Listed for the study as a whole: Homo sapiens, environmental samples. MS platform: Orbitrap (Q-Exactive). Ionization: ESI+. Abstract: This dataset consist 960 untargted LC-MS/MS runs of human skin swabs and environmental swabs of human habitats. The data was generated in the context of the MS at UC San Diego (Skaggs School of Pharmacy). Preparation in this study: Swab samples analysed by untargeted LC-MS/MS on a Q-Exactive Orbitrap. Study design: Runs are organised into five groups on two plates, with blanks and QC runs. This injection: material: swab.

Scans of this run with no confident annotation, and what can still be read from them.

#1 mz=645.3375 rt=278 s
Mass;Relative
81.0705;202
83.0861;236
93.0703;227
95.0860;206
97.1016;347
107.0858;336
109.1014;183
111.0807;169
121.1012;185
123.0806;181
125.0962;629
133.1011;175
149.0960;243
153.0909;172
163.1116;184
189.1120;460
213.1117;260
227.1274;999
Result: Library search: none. Tentative formulas, best first: C34H49N2O10+ (score 0.22, explains 100%). By mass alone: 111.0807 C7H11O+, 109.1014 C8H13+, 107.0858 C8H11+, 97.1016 C7H13+, 95.0860 C7H11+, 93.0703 C7H9+, 83.0861 C6H11+, 81.0705 C6H9+.

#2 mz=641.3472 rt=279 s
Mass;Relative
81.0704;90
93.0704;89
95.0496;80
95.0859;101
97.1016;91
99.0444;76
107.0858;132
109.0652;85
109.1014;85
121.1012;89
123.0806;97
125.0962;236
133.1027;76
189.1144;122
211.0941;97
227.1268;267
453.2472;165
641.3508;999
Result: C31H54NaO12+; most likely C31H54O12 as [M+Na]+. No structure assigned. Another ion of the same compound would help confirm this.
Assigned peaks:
81.0704 C6H9+
93.0704 C7H9+
95.0496 C6H7O+
95.0859 C7H11+
97.1016 C7H13+
99.0444 C5H7O2+
107.0858 C8H11+
109.0652 C7H9O+
109.1014 C8H13+
211.0941 C9H16NaO4+
641.3508 precursor

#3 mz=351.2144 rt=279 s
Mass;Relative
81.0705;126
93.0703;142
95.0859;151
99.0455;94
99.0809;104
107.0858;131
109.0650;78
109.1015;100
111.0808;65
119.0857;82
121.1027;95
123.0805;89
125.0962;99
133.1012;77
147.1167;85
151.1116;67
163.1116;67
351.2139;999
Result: Ion formula probably C18H32NaO5+.
Assigned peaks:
81.0705 C6H9+
93.0703 C7H9+
95.0859 C7H11+
99.0809 C6H11O+
107.0858 C8H11+
109.0650 C7H9O+
109.1015 C8H13+
111.0808 C7H11O+
119.0857 C9H11+
147.1167 C11H15+
151.1116 C10H15O+
163.1116 C11H15O+
351.2139 precursor

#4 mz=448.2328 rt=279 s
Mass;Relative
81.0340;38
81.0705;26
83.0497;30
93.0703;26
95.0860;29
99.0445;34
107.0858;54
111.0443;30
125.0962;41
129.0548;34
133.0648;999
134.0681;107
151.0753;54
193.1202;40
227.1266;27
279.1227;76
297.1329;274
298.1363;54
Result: C24H34NO7+; most likely C24H30O7 as [M+NH4]+. No structure assigned. Class: Benzene and substituted derivatives.
Assigned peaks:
107.0858 C8H11+
133.0648 C9H9O+
151.0753 C9H11O2+
279.1227 C15H19O5+
297.1329 C15H21O6+

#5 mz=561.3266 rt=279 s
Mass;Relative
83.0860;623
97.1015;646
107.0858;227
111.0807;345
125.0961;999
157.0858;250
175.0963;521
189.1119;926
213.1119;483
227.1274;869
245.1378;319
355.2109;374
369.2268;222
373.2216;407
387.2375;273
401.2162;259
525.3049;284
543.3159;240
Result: Ion formula probably C28H49O11+.
Assigned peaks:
83.0860 C6H11+
97.1015 C7H13+
107.0858 C8H11+
111.0807 C7H11O+
157.0858 C8H13O3+
175.0963 C8H15O4+
189.1119 C9H17O4+
213.1119 C11H17O4+
227.1274 C12H19O4+
245.1378 C12H21O5+
355.2109 C19H31O6+
369.2268 C20H33O6+
373.2216 C19H33O7+
387.2375 C20H35O7+
401.2162 C20H33O8+
525.3049 C28H45O9+ loss of 2 H2O
543.3159 C28H47O10+ loss of H2O

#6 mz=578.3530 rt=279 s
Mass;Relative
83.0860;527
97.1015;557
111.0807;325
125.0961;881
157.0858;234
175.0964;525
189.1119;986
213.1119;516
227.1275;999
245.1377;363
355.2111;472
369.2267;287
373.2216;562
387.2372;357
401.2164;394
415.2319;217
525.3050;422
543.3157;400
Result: Ion formula probably C28H52NO11+.
Assigned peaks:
83.0860 C6H11+
97.1015 C7H13+
111.0807 C7H11O+
157.0858 C8H13O3+
175.0964 C8H15O4+
189.1119 C9H17O4+
213.1119 C11H17O4+
227.1275 C12H19O4+
245.1377 C12H21O5+
355.2111 C19H31O6+
369.2267 C20H33O6+
373.2216 C19H33O7+
387.2372 C20H35O7+
401.2164 C20H33O8+
415.2319 C21H35O8+
525.3050 C28H45O9+ loss of 2 H2O + NH3
543.3157 C28H47O10+ loss of H2O + NH3

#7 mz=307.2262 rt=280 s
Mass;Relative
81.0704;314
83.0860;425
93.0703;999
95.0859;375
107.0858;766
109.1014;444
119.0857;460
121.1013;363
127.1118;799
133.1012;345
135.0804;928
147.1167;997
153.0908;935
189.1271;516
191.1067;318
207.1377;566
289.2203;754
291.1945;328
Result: C19H31O3+; most likely C19H30O3 as [M+H]+. No structure assigned.
Assigned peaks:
81.0704 C6H9+
83.0860 C6H11+
93.0703 C7H9+
95.0859 C7H11+
107.0858 C8H11+
109.1014 C8H13+
119.0857 C9H11+
127.1118 C8H15O+
147.1167 C11H15+
189.1271 C13H17O+
191.1067 C12H15O2+
207.1377 C13H19O2+
291.1945 C18H27O3+ loss of CH4

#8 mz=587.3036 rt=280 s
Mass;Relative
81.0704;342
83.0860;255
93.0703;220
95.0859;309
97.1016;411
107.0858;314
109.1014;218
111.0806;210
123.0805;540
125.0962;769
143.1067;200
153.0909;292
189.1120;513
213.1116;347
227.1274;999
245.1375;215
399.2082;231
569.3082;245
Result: Ion formula probably C29H47O12+. This scan alone may not settle the call.
Assigned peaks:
81.0704 C6H9+
83.0860 C6H11+
93.0703 C7H9+
95.0859 C7H11+
97.1016 C7H13+
107.0858 C8H11+
109.1014 C8H13+
111.0806 C7H11O+
143.1067 C8H15O2+
189.1120 C9H17O4+
213.1116 C11H17O4+
227.1274 C12H19O4+
245.1375 C12H21O5+

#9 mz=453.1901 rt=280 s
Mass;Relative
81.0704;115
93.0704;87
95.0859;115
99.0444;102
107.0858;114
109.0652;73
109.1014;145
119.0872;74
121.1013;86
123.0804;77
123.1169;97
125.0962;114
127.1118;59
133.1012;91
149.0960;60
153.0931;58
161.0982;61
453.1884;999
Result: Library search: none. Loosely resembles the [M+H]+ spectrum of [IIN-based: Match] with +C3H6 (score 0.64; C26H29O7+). No formula scored well. By mass alone: 127.1118 C8H15O+, 123.1169 C9H15+, 109.1014 C8H13+, 109.0652 C7H9O+, 107.0858 C8H11+, 99.0444 C5H7O2+, 95.0859 C7H11+, 93.0704 C7H9+, 81.0704 C6H9+.

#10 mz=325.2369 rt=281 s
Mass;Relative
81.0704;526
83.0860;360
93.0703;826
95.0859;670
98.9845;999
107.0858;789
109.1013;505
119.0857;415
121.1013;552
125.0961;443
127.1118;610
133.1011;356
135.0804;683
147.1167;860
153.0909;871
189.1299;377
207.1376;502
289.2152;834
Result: C19H33O4+; most likely C19H32O4 as [M+H]+. No structure assigned.
Assigned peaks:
81.0704 C6H9+
83.0860 C6H11+
93.0703 C7H9+
95.0859 C7H11+
107.0858 C8H11+
109.1013 C8H13+
119.0857 C9H11+
127.1118 C8H15O+
147.1167 C11H15+
207.1376 C13H19O2+
289.2152 C19H29O2+ loss of 2 H2O

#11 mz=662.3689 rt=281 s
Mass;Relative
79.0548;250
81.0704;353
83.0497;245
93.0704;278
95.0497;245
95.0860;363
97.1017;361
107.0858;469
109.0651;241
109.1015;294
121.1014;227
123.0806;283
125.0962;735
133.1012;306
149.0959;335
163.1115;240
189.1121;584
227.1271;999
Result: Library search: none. Tentative formulas, best first: C39H52NO8+ (score 0.40, explains 100%). By mass alone: 109.1015 C8H13+, 109.0651 C7H9O+, 107.0858 C8H11+, 97.1017 C7H13+, 95.0860 C7H11+, 95.0497 C6H7O+, 93.0704 C7H9+, 83.0497 C5H7O+, 81.0704 C6H9+, 79.0548 C6H7+.

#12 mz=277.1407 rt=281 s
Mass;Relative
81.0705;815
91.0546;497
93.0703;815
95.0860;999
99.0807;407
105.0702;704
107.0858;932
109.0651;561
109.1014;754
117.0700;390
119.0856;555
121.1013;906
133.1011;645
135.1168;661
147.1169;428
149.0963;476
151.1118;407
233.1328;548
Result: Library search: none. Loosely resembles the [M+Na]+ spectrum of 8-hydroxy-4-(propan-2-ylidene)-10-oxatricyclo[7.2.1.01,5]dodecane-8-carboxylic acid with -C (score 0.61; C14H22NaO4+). No formula scored well. By mass alone: 151.1118 C10H15O+, 147.1169 C11H15+, 135.1168 C10H15+, 119.0856 C9H11+, 109.1014 C8H13+, 109.0651 C7H9O+, 107.0858 C8H11+, 105.0702 C8H9+, 99.0807 C6H11O+, 95.0860 C7H11+, 93.0703 C7H9+, 91.0546 C7H7+, 81.0705 C6H9+.

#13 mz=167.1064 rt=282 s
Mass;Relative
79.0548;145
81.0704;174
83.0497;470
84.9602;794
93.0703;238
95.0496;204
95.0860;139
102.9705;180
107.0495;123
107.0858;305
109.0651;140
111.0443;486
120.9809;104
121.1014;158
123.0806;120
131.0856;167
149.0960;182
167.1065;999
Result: C10H15O2+; most likely C10H14O2 as [M+H]+. No structure assigned.
Assigned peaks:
79.0548 C6H7+ loss of C4H8O2
81.0704 C6H9+ loss of C4H6O2
83.0497 C5H7O+ loss of C5H8O
93.0703 C7H9+ loss of C3H6O2
95.0496 C6H7O+ loss of C4H8O
95.0860 C7H11+ loss of C3H4O2
107.0495 C7H7O+ loss of C3H8O
107.0858 C8H11+ loss of C2H4O2
109.0651 C7H9O+ loss of C3H6O
111.0443 C6H7O2+ loss of C4H8
131.0856 C10H11+ loss of 2 H2O
167.1065 precursor

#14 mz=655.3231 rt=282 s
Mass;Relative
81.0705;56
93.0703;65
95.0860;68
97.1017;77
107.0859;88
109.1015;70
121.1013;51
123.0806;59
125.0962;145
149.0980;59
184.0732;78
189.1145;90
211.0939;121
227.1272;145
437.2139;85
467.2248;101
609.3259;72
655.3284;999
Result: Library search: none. No formula scored well. By mass alone: 109.1015 C8H13+, 107.0859 C8H11+, 97.1017 C7H13+, 95.0860 C7H11+, 93.0703 C7H9+, 81.0705 C6H9+.

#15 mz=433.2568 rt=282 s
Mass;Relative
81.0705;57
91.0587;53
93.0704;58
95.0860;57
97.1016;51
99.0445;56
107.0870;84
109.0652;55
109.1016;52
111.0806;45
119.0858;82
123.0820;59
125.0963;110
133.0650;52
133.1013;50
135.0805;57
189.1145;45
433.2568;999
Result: C23H38NaO6+; most likely C23H38O6 as [M+Na]+. No structure assigned. Another ion of the same compound would help confirm this.
Assigned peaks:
81.0705 C6H9+
93.0704 C7H9+
95.0860 C7H11+
97.1016 C7H13+
99.0445 C5H7O2+
109.0652 C7H9O+
109.1016 C8H13+
111.0806 C7H11O+
119.0858 C9H11+
133.0650 C9H9O+
433.2568 precursor

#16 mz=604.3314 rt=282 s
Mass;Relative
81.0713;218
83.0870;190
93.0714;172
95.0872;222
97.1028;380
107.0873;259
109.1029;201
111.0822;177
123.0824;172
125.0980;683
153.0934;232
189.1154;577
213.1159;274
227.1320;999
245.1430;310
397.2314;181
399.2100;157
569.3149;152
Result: Ion formula probably C29H50NO12+. Another ion of the same compound would help confirm this.

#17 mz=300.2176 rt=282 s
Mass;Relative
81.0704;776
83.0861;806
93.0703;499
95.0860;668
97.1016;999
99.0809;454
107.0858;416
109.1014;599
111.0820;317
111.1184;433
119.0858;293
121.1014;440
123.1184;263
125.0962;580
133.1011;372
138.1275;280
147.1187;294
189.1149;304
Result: Ion formula probably C16H30NO4+.
Assigned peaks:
81.0704 C6H9+
83.0861 C6H11+
93.0703 C7H9+
95.0860 C7H11+
97.1016 C7H13+
99.0809 C6H11O+
107.0858 C8H11+
109.1014 C8H13+
119.0858 C9H11+

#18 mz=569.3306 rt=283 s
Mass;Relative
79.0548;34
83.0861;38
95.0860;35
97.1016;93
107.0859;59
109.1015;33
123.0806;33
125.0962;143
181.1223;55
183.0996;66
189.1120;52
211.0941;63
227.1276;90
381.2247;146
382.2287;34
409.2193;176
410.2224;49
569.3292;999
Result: Ion formula probably C28H50NaO10+.
Assigned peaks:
79.0548 C6H7+
83.0861 C6H11+
95.0860 C7H11+
97.1016 C7H13+
107.0859 C8H11+
109.1015 C8H13+
181.1223 C11H17O2+
183.0996 C8H16NaO3+
189.1120 C9H17O4+
211.0941 C9H16NaO4+
227.1276 C12H19O4+
381.2247 C19H34NaO6+
409.2193 C20H34NaO7+
569.3292 precursor

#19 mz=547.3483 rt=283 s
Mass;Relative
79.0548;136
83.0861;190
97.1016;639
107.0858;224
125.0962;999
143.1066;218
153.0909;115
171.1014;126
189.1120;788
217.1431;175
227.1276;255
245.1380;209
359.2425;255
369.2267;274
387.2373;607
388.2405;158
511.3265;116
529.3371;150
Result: C28H51O10+; most likely C28H50O10 as [M+H]+. No structure assigned.
Assigned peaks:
79.0548 C6H7+
83.0861 C6H11+
97.1016 C7H13+
107.0858 C8H11+
143.1066 C8H15O2+
171.1014 C9H15O3+
189.1120 C9H17O4+
217.1431 C11H21O4+
227.1276 C12H19O4+
245.1380 C12H21O5+
359.2425 C19H35O6+
369.2267 C20H33O6+
387.2373 C20H35O7+
511.3265 C28H47O8+ loss of 2 H2O
529.3371 C28H49O9+ loss of H2O

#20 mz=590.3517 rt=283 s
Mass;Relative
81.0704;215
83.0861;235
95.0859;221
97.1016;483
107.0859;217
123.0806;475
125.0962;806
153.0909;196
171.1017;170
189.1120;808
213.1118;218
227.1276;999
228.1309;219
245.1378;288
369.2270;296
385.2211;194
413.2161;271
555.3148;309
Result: Ion formula probably C29H52NO11+.
Assigned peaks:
81.0704 C6H9+
83.0861 C6H11+
95.0859 C7H11+
97.1016 C7H13+
107.0859 C8H11+
171.1017 C9H15O3+
189.1120 C9H17O4+
213.1118 C11H17O4+
227.1276 C12H19O4+
245.1378 C12H21O5+
369.2270 C20H33O6+
385.2211 C20H33O7+
413.2161 C21H33O8+
555.3148 C29H47O10+ loss of H2O + NH3

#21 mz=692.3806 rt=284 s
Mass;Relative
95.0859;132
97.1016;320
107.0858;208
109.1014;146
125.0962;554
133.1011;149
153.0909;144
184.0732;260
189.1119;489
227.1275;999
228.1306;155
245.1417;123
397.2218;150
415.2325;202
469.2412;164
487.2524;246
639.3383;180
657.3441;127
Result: Ion formula probably C33H58NO14+. This scan alone may not settle the call.
Assigned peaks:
95.0859 C7H11+
97.1016 C7H13+
107.0858 C8H11+
109.1014 C8H13+
184.0732 C9H12O4+•
189.1119 C9H17O4+
227.1275 C12H19O4+
245.1417 C15H19NO2+•
397.2218 C21H33O7+
415.2325 C21H35O8+
487.2524 C24H39O10+
639.3383 C33H51O12+ loss of 2 H2O + NH3

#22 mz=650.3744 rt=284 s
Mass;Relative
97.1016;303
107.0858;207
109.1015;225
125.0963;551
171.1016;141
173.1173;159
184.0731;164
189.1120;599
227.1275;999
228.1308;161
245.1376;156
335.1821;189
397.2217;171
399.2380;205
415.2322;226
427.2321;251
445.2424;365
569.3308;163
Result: Ion formula probably C31H56NO13+.
Assigned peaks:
97.1016 C7H13+
107.0858 C8H11+
109.1015 C8H13+
171.1016 C9H15O3+
173.1173 C9H17O3+
184.0731 C9H12O4+•
189.1120 C9H17O4+
227.1275 C12H19O4+
245.1376 C12H21O5+
397.2217 C21H33O7+
399.2380 C21H35O7+
415.2322 C21H35O8+
427.2321 C22H35O8+
445.2424 C22H37O9+
569.3308 C30H49O10+ loss of CH7NO3

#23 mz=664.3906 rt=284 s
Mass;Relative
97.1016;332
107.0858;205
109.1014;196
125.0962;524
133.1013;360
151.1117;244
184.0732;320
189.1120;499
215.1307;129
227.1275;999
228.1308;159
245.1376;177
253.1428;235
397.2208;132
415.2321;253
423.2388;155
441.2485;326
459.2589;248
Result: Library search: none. No formula scored well. By mass alone: 109.1014 C8H13+, 107.0858 C8H11+, 97.1016 C7H13+.

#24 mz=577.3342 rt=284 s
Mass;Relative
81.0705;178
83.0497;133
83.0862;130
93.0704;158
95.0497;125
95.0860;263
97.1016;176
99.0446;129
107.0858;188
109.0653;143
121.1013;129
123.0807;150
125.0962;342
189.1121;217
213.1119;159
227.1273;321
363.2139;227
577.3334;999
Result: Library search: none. Tentative formulas, best first: C30H50NaO9+ (score 0.23, explains 100%). By mass alone: 109.0653 C7H9O+, 107.0858 C8H11+, 99.0446 C5H7O2+, 97.1016 C7H13+, 95.0860 C7H11+, 95.0497 C6H7O+, 93.0704 C7H9+, 83.0862 C6H11+, 83.0497 C5H7O+, 81.0705 C6H9+.

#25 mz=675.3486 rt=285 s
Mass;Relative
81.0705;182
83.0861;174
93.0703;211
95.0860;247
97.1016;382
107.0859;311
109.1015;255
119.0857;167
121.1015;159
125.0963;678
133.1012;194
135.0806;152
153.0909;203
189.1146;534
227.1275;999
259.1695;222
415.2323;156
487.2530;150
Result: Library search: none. Tentative formulas, best first: C35H51N2O11+ (score 0.20, explains 100%). By mass alone: 119.0857 C9H11+, 109.1015 C8H13+, 107.0859 C8H11+, 97.1016 C7H13+, 95.0860 C7H11+, 93.0703 C7H9+, 83.0861 C6H11+, 81.0705 C6H9+.
